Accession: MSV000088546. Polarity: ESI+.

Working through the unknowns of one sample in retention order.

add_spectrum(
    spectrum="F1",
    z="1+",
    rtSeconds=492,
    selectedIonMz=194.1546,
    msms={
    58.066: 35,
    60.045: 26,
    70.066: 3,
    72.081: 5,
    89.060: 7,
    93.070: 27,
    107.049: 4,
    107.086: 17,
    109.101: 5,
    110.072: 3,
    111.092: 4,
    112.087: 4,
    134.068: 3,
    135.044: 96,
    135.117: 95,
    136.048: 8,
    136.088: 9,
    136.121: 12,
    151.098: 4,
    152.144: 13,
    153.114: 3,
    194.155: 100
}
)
C12H20NO+; most likely C12H19NO as [M+H]+. No structure assigned. Estimated probability 0.84.
Peak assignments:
- 194.155: precursor
- 152.144: C10H18N+ loss of C2H2O
- 135.117: C10H15+ loss of C2H5NO
- 109.101: C8H13+ loss of C4H7NO
- 107.086: C8H11+ loss of C4H9NO
- 107.049: C7H7O+ loss of C5H13N
- 93.070: C7H9+
- 72.081: C4H10N+
- 60.045: C2H6NO+
- 58.066: C3H8N+
Ranked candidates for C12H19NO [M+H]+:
- N-(1-adamantyl)acetamide, CC(=O)NC12CC3CC(CC(C3)C1)C2 (0.06)
- N-(4,7,7-trimethyl-3-bicyclo[4.1.0]hept-4-enyl)acetamide, CC(=O)NC1CC2C(C=C1C)C2(C)C (0.04)
- something else (0.90)

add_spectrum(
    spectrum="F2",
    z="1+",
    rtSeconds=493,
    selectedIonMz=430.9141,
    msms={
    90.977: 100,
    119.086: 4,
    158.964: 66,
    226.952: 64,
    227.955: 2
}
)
Probably not a sample metabolite as such: salt cluster ion, C6H6O12Na7+. Estimated probability 0.84.

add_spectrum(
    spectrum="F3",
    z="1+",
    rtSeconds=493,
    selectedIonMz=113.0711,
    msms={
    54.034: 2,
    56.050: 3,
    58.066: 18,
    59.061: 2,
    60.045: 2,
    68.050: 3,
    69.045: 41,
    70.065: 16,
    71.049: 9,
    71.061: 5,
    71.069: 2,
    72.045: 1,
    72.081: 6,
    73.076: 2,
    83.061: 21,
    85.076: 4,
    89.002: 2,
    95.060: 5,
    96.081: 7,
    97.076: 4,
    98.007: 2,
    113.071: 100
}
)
C5H9N2O+; most likely C5H8N2O as [M+H]+. No structure assigned. Estimated probability 0.83.
Peak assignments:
- 113.071: precursor
- 95.060: C5H7N2+ loss of H2O
- 85.076: C4H9N2+ loss of CO
- 83.061: C4H7N2+ loss of CH2O
- 71.061: C3H7N2+ loss of C2H2O
- 70.065: C4H8N+ loss of HNCO
- 69.045: C3H5N2+ loss of C2H4O
- 68.050: C4H6N+ loss of CH3NO
- 60.045: C2H6NO+ loss of C3H3N
- 59.061: C2H7N2+ loss of C3H2O
- 58.066: C3H8N+ loss of C2HNO
- 56.050: C3H6N+ loss of C2H3NO
- 54.034: C3H4N+ loss of C2H5NO
Ranked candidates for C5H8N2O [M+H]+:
- OCCn1ccnc1 (0.28)
- something else (0.72)

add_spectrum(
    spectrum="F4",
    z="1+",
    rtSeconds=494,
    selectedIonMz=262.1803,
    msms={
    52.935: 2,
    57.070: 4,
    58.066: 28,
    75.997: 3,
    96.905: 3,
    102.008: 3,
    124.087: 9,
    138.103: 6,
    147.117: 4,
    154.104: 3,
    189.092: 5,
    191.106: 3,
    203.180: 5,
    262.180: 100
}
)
C16H24NO2+; most likely C16H23NO2 as [M+H]+. No structure assigned. This scan alone may not settle the call. Estimated probability 0.86.
Peak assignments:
- 262.180: precursor
- 203.180: C15H23+ loss of CHNO2
- 191.106: C12H15O2+ loss of C4H9N
- 189.092: C12H13O2+ loss of C4H11N
- 147.117: C11H15+
- 58.066: C3H8N+
- 57.070: C4H9+
Ranked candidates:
- (2,2,6,6-tetramethylpiperidin-4-yl) benzoate, CC1(C)CC(OC(=O)c2ccccc2)CC(C)(C)N1 as [M+H]+ (0.06)
- Axomadol, COc1cccc(C2(O)CC(O)CCC2CN(C)C)c1 as [M+H-H2O]+ (0.05)
- something else (0.89)

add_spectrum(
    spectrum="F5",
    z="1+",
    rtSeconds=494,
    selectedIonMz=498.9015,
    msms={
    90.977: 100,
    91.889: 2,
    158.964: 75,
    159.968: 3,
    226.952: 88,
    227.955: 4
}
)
Probably not a sample metabolite as such: salt cluster ion, C7H3O10F6Na6+. Estimated probability 0.96.

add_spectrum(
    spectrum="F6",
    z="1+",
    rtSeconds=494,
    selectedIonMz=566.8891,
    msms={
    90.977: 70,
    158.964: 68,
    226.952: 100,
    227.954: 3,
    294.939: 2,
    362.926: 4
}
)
Reads as inorganic or metal-containing ion. Estimated probability 0.80.

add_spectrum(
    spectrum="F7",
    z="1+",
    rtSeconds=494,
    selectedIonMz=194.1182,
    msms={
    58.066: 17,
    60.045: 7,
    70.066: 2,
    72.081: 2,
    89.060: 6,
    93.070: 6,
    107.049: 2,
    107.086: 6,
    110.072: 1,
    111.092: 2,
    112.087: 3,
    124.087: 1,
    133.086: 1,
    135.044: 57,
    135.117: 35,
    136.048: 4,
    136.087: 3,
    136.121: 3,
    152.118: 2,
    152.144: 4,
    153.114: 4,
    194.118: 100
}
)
Best ion formula, uncertain: C11H16NO2+. Estimated probability 0.80.
Peak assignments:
- 194.118: precursor
- 135.117: C10H15+ loss of CHNO2
- 135.044: C8H7O2+ loss of C3H9N
- 107.086: C8H11+ loss of C3H5NO2
- 93.070: C7H9+
- 60.045: C2H6NO+
- 58.066: C3H8N+
Ranked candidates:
- (3-carboxyphenyl)methyl-trimethylazanium, C[N+](C)(C)Cc1cccc(C(=O)O)c1 as [M]+ (0.30)
- (4-carboxyphenyl)methyl-trimethylazanium, C[N+](C)(C)Cc1ccc(C(=O)O)cc1 as [M]+ (0.17)
- 1,3-Benzodioxolylbutanamine, CCC(N)Cc1ccc2c(c1)OCO2 as [M+H]+ (0.07)
- something else (0.46)

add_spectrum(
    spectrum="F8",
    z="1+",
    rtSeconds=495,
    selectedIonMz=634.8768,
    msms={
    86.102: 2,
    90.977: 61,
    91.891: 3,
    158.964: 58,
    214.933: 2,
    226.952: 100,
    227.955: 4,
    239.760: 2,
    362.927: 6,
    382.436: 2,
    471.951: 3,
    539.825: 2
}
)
Reads as inorganic or metal-containing ion. Estimated probability 0.80.

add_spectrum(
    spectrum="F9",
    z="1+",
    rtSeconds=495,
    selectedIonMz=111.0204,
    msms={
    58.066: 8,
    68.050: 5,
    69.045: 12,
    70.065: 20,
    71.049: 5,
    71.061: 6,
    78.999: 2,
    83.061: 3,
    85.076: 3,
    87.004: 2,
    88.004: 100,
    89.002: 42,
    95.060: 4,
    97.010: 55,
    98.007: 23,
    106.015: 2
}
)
Formula: undetermined. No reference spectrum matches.

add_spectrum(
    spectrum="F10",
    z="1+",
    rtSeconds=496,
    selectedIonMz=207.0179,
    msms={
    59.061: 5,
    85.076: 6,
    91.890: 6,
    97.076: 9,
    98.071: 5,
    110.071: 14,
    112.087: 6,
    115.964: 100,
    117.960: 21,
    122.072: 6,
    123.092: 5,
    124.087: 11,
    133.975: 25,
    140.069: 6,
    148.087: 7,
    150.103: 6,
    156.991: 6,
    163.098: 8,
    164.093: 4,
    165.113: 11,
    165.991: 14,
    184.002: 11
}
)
Reads as inorganic or metal-containing ion. This scan alone may not settle the call. Estimated probability 0.78.

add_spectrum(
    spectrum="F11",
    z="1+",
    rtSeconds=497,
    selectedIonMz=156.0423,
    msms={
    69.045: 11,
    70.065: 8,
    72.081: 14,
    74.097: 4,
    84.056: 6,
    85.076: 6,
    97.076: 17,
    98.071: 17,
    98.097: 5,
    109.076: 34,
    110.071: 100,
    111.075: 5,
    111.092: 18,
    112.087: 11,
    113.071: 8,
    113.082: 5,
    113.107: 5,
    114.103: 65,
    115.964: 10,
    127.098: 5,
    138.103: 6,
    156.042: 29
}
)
Best ion formula, uncertain: C3H11NO4P+. This spectrum alone may not be enough to confirm it. Some main peaks are unassigned, so the spectrum may be mixed.

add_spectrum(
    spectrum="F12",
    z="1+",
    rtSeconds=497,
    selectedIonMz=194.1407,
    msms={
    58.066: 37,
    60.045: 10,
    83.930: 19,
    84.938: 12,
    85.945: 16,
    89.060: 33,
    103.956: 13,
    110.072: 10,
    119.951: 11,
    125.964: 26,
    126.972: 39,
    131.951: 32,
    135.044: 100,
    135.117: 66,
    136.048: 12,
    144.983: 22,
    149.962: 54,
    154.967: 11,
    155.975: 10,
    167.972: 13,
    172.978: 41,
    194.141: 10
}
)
Best ion formula, uncertain: C9H16N5+. This ion alone may not settle the call. Some main peaks are unassigned, so the spectrum may be mixed.

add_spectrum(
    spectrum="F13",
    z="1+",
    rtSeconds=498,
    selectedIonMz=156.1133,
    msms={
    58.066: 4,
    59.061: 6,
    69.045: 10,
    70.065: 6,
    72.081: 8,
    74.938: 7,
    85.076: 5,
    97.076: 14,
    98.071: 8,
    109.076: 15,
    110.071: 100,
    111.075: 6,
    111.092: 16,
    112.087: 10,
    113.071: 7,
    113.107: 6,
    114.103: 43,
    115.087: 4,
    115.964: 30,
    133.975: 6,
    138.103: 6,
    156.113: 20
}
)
C7H14N3O+; most likely C7H13N3O as [M+H]+. No structure assigned. Estimated probability 0.82.
Peak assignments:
- 156.113: precursor
- 138.103: C7H12N3+ loss of H2O
- 115.087: C5H11N2O+ loss of C2H3N
- 114.103: C5H12N3+ loss of C2H2O
- 113.107: C6H13N2+ loss of HNCO
- 113.071: C5H9N2O+ loss of C2H5N
- 112.087: C5H10N3+ loss of C2H4O
- 111.092: C6H11N2+ loss of CH3NO
- 110.071: C5H8N3+ loss of C2H6O
- 109.076: C6H9N2+ loss of CH5NO
- 98.071: C4H8N3+ loss of C3H6O
- 97.076: C5H9N2+ loss of C2H5NO
- 85.076: C4H9N2+ loss of C3H5NO
- 72.081: C4H10N+ loss of C3H4N2O
- 70.065: C4H8N+ loss of C3H6N2O
- 69.045: C3H5N2+ loss of C4H9NO
- 59.061: C2H7N2+ loss of C5H7NO
- 58.066: C3H8N+ loss of C4H6N2O

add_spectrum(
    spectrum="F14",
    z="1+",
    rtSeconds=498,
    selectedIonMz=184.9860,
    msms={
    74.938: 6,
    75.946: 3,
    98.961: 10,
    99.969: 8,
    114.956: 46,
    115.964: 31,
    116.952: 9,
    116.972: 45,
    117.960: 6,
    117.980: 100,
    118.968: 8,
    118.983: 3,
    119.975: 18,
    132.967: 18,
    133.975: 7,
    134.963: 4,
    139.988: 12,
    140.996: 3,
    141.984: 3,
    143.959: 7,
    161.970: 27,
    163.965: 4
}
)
Reads as inorganic or metal-containing ion. Estimated probability 0.80.

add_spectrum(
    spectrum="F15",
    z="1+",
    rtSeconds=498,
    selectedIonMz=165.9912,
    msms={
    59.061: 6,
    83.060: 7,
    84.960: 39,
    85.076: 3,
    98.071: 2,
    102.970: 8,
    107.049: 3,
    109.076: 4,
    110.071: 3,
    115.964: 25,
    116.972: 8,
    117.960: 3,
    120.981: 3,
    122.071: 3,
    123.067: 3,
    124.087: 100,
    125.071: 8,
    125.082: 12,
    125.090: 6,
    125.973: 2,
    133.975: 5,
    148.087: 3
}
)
Reads as inorganic or metal-containing ion. This scan alone may not settle the call. Estimated probability 0.78.
